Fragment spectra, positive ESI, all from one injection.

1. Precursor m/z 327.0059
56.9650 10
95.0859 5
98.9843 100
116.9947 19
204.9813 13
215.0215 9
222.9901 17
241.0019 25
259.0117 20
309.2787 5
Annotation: Tentative composition C9H19Cl3O4P+. Estimated probability 0.59. RT = 8.0 min.
Peak assignments: 95.0859: C7H11+

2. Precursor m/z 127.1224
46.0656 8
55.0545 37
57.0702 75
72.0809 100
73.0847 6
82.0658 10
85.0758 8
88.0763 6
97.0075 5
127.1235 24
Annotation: Ion C7H15N2+, likely [M+H]+ of C7H14N2; structure open. Estimated probability 0.90. RT = 8.2 min.
Peak assignments: 127.1235: C7H15N2+ (precursor) | 85.0758: C4H9N2+ (loss of C3H6) | 82.0658: C5H8N+ (loss of C2H7N) | 72.0809: C4H10N+ (loss of C3H5N) | 57.0702: C4H9+ (loss of C3H6N2) | 55.0545: C4H7+ (loss of C3H8N2) | 46.0656: C2H8N+ (loss of C5H7N)

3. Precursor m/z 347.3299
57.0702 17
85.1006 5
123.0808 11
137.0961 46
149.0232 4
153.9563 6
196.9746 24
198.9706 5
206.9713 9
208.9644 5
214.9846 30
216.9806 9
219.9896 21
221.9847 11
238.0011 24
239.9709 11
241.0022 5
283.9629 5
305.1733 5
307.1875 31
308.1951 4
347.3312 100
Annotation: Small ions: 123.0808 C8H11O+, 85.1006 C6H13+, 57.0702 C4H9+. Formula: undetermined. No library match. RT = 8.4 min

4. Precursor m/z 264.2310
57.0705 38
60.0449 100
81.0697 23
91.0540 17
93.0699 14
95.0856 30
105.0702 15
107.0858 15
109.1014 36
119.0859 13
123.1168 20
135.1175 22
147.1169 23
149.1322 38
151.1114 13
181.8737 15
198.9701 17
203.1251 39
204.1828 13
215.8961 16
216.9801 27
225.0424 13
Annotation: Tentative composition C17H30NO+. Estimated probability 0.55. RT = 8.6 min.
Peak assignments: 151.1114: C10H15O+ | 149.1322: C11H17+ | 147.1169: C11H15+ | 135.1175: C10H15+ | 123.1168: C9H15+ | 119.0859: C9H11+ | 109.1014: C8H13+ | 107.0858: C8H11+ | 105.0702: C8H9+ | 95.0856: C7H11+ | 93.0699: C7H9+ | 91.0540: C7H7+ | 81.0697: C6H9+ | 60.0449: C2H6NO+ | 57.0705: C4H9+

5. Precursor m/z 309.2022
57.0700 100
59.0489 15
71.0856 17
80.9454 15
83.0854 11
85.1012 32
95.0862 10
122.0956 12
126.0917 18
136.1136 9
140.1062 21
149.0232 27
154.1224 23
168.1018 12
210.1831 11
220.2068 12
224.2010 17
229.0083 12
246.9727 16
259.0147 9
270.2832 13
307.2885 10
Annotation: Small ions: 122.0956 C8H12N+, 95.0862 C7H11+, 85.1012 C6H13+, 83.0854 C6H11+, 71.0856 C5H11+, 59.0489 C3H7O+, 57.0700 C4H9+. Formula: undetermined. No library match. RT = 9.3 min

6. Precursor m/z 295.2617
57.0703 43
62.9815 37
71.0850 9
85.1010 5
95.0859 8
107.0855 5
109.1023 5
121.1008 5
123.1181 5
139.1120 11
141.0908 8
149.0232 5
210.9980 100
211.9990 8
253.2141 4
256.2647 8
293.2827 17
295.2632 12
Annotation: Small ions: 139.1120 C9H15O+, 107.0855 C8H11+, 95.0859 C7H11+, 71.0850 C5H11+, 57.0703 C4H9+. Formula: undetermined. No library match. RT = 9.8 min

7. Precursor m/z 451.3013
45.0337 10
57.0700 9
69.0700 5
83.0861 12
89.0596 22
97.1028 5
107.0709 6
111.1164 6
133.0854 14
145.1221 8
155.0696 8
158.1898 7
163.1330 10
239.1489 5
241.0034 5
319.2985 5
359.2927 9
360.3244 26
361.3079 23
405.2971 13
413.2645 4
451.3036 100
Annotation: Ion C24H44NaO6+, likely [M+Na]+ of C24H44O6; structure open. A better scan would help confirm this. Estimated probability 0.86. RT = 10.0 min.
Peak assignments: 451.3036: C24H44NaO6+ (precursor) | 405.2971: C23H42NaO4+ (loss of CH2O2) | 361.3079: C22H42NaO2+ (loss of C2H2O4) | 239.1489: C10H23O6+ | 163.1330: C8H19O3+ | 155.0696: C8H11O3+ | 145.1221: C8H17O2+ | 111.1164: C8H15+ | 107.0709: C4H11O3+ | 83.0861: C6H11+ | 69.0700: C5H9+ | 57.0700: C4H9+ | 45.0337: C2H5O+

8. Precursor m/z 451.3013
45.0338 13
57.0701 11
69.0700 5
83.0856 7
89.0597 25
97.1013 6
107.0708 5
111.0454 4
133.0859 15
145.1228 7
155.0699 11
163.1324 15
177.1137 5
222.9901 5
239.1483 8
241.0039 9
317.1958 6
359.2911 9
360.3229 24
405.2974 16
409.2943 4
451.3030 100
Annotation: Ion C24H44NaO6+, likely [M+Na]+ of C24H44O6; structure open. A better scan would help confirm this. Estimated probability 0.85. RT = 10.0 min.
Peak assignments: 451.3030: C24H44NaO6+ (precursor) | 405.2974: C23H42NaO4+ (loss of CH2O2) | 359.2911: C22H40NaO2+ (loss of C2H4O4) | 317.1958: C16H29O6+ | 239.1483: C10H23O6+ | 163.1324: C8H19O3+ | 155.0699: C8H11O3+ | 145.1228: C8H17O2+ | 107.0708: C4H11O3+ | 97.1013: C7H13+ | 83.0856: C6H11+ | 69.0700: C5H9+ | 57.0701: C4H9+ | 45.0338: C2H5O+

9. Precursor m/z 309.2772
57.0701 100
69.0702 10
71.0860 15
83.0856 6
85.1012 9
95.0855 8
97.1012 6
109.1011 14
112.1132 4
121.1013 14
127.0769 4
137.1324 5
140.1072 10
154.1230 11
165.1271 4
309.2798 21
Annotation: Ion C20H37O2+, likely [M+H]+ of C20H36O2; structure open. Estimated probability 0.78. RT = 10.1 min.
Peak assignments: 309.2798: C20H37O2+ (precursor) | 165.1271: C11H17O+ | 137.1324: C10H17+ | 121.1013: C9H13+ | 109.1011: C8H13+ | 97.1012: C7H13+ | 95.0855: C7H11+ | 85.1012: C6H13+ | 83.0856: C6H11+ | 71.0860: C5H11+ | 69.0702: C5H9+ | 57.0701: C4H9+

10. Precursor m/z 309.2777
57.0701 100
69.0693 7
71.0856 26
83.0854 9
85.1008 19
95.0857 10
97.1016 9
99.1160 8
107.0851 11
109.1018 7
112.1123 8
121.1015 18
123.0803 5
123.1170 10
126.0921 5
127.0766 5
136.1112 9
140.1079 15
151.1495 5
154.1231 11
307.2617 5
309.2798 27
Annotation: Ion C20H37O2+, likely [M+H]+ of C20H36O2; structure open. Estimated probability 0.78. RT = 10.1 min.
Peak assignments: 309.2798: C20H37O2+ (precursor) | 123.1170: C9H15+ | 123.0803: C8H11O+ | 121.1015: C9H13+ | 109.1018: C8H13+ | 107.0851: C8H11+ | 99.1160: C7H15+ | 97.1016: C7H13+ | 95.0857: C7H11+ | 85.1008: C6H13+ | 83.0854: C6H11+ | 71.0856: C5H11+ | 69.0693: C5H9+ | 57.0701: C4H9+

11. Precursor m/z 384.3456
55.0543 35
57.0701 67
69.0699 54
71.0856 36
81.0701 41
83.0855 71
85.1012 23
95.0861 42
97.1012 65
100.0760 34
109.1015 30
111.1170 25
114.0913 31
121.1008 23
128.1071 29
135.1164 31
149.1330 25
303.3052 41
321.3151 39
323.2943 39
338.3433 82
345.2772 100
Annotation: Ion C23H46NO3+, likely [M+H]+ of C23H45NO3; structure open. Estimated probability 0.92. RT = 10.2 min.
Ranked candidates for C23H45NO3 [M+H]+: 23-amino-23-oxotricosanoic acid, NC(=O)CCCCCCCCCCCCCCCCCCCCCC(=O)O 0.14 | other 0.86
Peak assignments: 338.3433: C22H44NO+ (loss of CH2O2) | 323.2943: C21H39O2+ (loss of C2H7NO) | 321.3151: C22H41O+ (loss of CH5NO2) | 303.3052: C22H39+ (loss of CH7NO3) | 149.1330: C11H17+ | 135.1164: C10H15+ | 128.1071: C7H14NO+ | 121.1008: C9H13+ | 114.0913: C6H12NO+ | 111.1170: C8H15+ | 109.1015: C8H13+ | 100.0760: C5H10NO+ | 97.1012: C7H13+ | 95.0861: C7H11+ | 85.1012: C6H13+ | 83.0855: C6H11+ | 81.0701: C6H9+ | 71.0856: C5H11+ | 69.0699: C5H9+ | 57.0701: C4H9+ | 55.0543: C4H7+

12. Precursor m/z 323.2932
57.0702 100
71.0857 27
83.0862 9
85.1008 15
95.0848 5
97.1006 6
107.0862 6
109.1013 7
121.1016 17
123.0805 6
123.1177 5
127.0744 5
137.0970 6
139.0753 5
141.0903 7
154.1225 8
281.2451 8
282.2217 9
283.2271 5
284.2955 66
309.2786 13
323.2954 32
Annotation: Tentative composition C21H39O2+. Possibly formed in the source. Estimated probability 0.57. RT = 10.2 min.
Peak assignments: 323.2954: C21H39O2+ (precursor) | 309.2786: C20H37O2+ (loss of CH2) | 141.0903: C8H13O2+ | 139.0753: C8H11O2+ | 137.0970: C9H13O+ | 127.0744: C7H11O2+ | 123.1177: C9H15+ | 123.0805: C8H11O+ | 121.1016: C9H13+ | 109.1013: C8H13+ | 107.0862: C8H11+ | 97.1006: C7H13+ | 95.0848: C7H11+ | 85.1008: C6H13+ | 83.0862: C6H11+ | 71.0857: C5H11+ | 57.0702: C4H9+

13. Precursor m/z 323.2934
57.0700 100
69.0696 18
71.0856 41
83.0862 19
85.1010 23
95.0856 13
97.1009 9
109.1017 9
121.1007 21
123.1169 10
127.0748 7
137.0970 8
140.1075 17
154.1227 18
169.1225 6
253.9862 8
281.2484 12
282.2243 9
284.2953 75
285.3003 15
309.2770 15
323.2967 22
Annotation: Tentative composition C21H39O2+. Possibly formed in the source. Estimated probability 0.73. RT = 10.3 min.
Peak assignments: 323.2967: C21H39O2+ (precursor) | 309.2770: C20H37O2+ (loss of CH2) | 281.2484: C18H33O2+ (loss of C3H6) | 169.1225: C10H17O2+ | 137.0970: C9H13O+ | 127.0748: C7H11O2+ | 123.1169: C9H15+ | 121.1007: C9H13+ | 109.1017: C8H13+ | 97.1009: C7H13+ | 95.0856: C7H11+ | 85.1010: C6H13+ | 83.0862: C6H11+ | 71.0856: C5H11+ | 69.0696: C5H9+ | 57.0700: C4H9+

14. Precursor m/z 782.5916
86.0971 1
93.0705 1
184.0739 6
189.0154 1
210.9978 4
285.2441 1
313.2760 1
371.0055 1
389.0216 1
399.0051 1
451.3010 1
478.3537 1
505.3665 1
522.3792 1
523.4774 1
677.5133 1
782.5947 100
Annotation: Small ions: 93.0705 C7H9+, 86.0971 C5H12N+. Formula: undetermined. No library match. RT = 10.4 min

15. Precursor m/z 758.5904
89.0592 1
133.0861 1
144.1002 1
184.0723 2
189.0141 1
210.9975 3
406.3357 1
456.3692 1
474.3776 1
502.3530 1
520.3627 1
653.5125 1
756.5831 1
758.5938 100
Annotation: Small ions: 133.0861 C6H13O3+, 89.0592 C4H9O2+. Possible markers: 133.0861 (polyethylene glycol unit), 89.0592 (polyethylene glycol unit). Formula: undetermined. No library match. RT = 10.5 min

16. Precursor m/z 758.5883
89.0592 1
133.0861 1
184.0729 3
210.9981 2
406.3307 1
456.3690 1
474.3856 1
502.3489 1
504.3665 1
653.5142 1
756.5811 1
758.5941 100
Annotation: Small ions: 133.0861 C6H13O3+, 89.0592 C4H9O2+. Possible markers: 133.0861 (polyethylene glycol unit), 89.0592 (polyethylene glycol unit). Formula: undetermined. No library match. RT = 10.5 min

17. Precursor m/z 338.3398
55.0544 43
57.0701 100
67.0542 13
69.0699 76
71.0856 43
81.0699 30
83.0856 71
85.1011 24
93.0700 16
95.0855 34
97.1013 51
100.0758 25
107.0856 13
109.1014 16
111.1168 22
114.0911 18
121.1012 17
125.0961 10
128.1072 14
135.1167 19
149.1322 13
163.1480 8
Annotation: Ion C22H44NO+, likely [M+H]+ of C22H43NO; structure open. Estimated probability 0.88. RT = 10.6 min.
Peak assignments: 163.1480: C12H19+ | 149.1322: C11H17+ | 135.1167: C10H15+ | 128.1072: C7H14NO+ | 125.0961: C8H13O+ | 121.1012: C9H13+ | 114.0911: C6H12NO+ | 111.1168: C8H15+ | 109.1014: C8H13+ | 107.0856: C8H11+ | 100.0758: C5H10NO+ | 97.1013: C7H13+ | 95.0855: C7H11+ | 93.0700: C7H9+ | 85.1011: C6H13+ | 83.0856: C6H11+ | 81.0699: C6H9+ | 71.0856: C5H11+ | 69.0699: C5H9+ | 67.0542: C5H7+ | 57.0701: C4H9+ | 55.0544: C4H7+

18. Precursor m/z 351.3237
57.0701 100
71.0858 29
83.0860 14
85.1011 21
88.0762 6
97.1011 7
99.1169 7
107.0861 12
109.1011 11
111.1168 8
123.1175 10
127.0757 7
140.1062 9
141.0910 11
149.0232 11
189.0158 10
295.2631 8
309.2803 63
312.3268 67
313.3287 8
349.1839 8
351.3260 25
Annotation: Mass differences fit C3H6 to 309.2803. Small ions: 127.0757 C7H11O2+, 123.1175 C9H15+, 111.1168 C8H15+, 109.1011 C8H13+, 107.0861 C8H11+, 99.1169 C7H15+, 97.1011 C7H13+, 88.0762 C4H10NO+, 85.1011 C6H13+, 83.0860 C6H11+, 71.0858 C5H11+, 57.0701 C4H9+. Formula: undetermined. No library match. RT = 10.6 min

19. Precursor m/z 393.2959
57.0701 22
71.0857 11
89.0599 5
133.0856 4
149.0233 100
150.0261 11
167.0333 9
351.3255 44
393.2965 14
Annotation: Tentative composition C22H42NaO4+. RT = 10.7 min

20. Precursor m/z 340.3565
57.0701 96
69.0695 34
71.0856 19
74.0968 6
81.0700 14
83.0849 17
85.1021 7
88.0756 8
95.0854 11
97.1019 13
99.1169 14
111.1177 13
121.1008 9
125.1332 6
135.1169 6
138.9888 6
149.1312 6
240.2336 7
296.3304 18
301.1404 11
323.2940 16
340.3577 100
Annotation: Small ions: 135.1169 C10H15+, 125.1332 C9H17+, 121.1008 C9H13+, 111.1177 C8H15+, 99.1169 C7H15+, 97.1019 C7H13+, 95.0854 C7H11+, 88.0756 C4H10NO+, 85.1021 C6H13+, 83.0849 C6H11+, 81.0700 C6H9+, 74.0968 C4H12N+, 71.0856 C5H11+, 69.0695 C5H9+, 57.0701 C4H9+. Formula candidates: C22H46NO+ 0.47. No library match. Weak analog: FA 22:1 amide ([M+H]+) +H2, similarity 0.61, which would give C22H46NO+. RT = 11.0 min

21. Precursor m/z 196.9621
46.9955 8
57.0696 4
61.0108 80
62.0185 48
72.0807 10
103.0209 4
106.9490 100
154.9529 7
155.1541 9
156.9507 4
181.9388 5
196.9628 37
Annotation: Tentative composition C5H10BrOS+. Estimated probability 0.61. RT = 11.1 min.
Ranked candidates for C5H10BrOS [M]+: C[S+](C)CC(=O)CBr (in silico) 0.05 | CC(Br)C(=O)[S+](C)C (in silico) 0.04 | CC(=O)C(Br)[S+](C)C (in silico) 0.03 | other 0.88
Peak assignments: 196.9628: C5H10BrOS+ (precursor) | 154.9529: C3H8BrS+ (loss of C2H2O) | 106.9490: C2H4Br+ (loss of C3H6OS) | 103.0209: C4H7OS+ (loss of CH3Br) | 61.0108: C2H5S+ | 57.0696: C4H9+ | 46.9955: CH3S+

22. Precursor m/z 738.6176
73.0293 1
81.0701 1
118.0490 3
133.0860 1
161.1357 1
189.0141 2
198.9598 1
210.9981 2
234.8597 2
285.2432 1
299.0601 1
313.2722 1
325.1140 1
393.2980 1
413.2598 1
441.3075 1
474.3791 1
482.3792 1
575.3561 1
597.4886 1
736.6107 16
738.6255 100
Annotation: Tentative composition C44H84NO7+. RT = 11.1 min

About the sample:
Organism or sample type: Taonia atomaria
MS platform: LCMS-qTOF
Preparation in this study: Algal surface extracted for 5 seconds with methanol; analysed by LC-qTOF mass spectrometry.
Extract: methanol, 5 s surface rinse
Material: algal surface extract
Study: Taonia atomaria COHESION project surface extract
